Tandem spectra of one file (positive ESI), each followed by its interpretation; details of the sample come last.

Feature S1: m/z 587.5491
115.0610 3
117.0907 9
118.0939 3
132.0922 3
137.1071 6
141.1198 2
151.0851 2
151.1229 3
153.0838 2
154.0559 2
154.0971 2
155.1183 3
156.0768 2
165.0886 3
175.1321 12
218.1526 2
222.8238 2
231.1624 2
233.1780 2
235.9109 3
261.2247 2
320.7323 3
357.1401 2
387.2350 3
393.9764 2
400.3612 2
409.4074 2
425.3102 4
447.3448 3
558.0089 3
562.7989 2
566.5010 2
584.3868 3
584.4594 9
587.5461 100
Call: Low-mass fragments fit 155.1183 C8H15N2O+, 151.1229 C9H15N2+, 137.1071 C8H13N2+. Retention time: 9.3 min.

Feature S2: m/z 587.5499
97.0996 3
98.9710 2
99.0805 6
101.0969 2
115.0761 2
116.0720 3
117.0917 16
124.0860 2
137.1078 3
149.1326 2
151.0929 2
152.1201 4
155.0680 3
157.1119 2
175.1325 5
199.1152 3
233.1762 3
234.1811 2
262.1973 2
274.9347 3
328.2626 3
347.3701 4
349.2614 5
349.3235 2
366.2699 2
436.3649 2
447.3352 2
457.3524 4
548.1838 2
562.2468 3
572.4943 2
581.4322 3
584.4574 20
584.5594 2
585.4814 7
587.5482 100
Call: Low-mass fragments fit 149.1326 C11H17+, 137.1078 C8H13N2+, 124.0860 C6H10N3+, 117.0917 C6H13O2+, 115.0761 C6H11O2+, 99.0805 C6H11O+. Retention time: 9.2 min.

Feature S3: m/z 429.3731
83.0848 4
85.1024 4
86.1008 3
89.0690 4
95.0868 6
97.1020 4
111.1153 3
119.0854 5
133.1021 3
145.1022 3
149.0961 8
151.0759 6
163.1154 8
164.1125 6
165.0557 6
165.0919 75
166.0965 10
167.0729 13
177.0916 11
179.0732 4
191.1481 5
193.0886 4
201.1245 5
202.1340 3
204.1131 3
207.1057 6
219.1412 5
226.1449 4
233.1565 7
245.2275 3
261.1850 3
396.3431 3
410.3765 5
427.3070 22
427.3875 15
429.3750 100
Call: Best ion formula, uncertain: C29H49O2+. Retention time: 9.3 min.

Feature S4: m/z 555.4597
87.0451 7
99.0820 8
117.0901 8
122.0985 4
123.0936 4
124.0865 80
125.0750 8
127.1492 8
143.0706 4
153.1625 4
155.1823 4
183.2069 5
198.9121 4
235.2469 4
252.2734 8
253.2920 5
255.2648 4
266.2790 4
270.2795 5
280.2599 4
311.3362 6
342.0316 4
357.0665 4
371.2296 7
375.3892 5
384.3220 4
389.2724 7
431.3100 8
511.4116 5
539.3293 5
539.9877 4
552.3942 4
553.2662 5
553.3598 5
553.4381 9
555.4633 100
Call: Low-mass fragments fit 153.1625 C11H21+, 143.0706 C7H11O3+, 124.0865 C6H10N3+. Retention time: 9.3 min.

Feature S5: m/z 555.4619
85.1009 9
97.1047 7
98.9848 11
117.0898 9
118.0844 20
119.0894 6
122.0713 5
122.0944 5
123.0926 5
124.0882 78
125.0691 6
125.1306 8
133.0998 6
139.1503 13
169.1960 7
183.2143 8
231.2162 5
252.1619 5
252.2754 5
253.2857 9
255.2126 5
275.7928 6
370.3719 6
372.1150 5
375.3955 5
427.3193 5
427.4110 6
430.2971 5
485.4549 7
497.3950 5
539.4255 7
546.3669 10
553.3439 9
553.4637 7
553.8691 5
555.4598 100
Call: Best ion formula, uncertain: C33H63O6+. Retention time: 9.4 min.
Assigned peaks: 85.1009 = C6H13+; 117.0898 = C6H13O2+; 375.3955 = C27H51+; 485.4549 = C30H61O4+ loss of C3H2O2; 555.4598 = precursor

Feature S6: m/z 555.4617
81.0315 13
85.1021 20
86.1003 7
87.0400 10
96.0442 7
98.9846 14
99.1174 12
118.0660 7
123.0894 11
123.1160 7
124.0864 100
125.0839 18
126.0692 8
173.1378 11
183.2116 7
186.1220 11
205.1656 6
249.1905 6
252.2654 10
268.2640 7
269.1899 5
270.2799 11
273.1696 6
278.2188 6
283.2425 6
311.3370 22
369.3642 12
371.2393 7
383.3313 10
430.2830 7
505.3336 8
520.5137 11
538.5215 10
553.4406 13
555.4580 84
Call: Low-mass fragments fit 124.0864 C6H10N3+, 123.1160 C9H15+, 99.1174 C7H15+. Retention time: 9.3 min.

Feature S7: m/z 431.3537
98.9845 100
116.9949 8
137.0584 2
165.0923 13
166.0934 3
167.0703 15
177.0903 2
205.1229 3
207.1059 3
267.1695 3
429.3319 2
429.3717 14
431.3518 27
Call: Best ion formula, uncertain: C28H47O3+. This scan alone may not settle the call. Much of the strong signal is not assigned to this ion. Retention time: 9.3 min.

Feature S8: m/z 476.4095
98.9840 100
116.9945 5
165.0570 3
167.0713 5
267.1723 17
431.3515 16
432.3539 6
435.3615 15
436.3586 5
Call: Best ion formula, uncertain: C30H54NO3+. This scan alone may not settle the call. Much of the strong signal is not assigned to this ion. Retention time: 9.3 min.

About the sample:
Sample origin: Homo sapiens
Mass spectrometer: maXis impact HD
Material: stool (fecal swab)
Extract: 90% ethanol-water
Method: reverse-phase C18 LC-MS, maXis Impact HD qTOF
Project: American Gut Phase 1 - Metabolomics
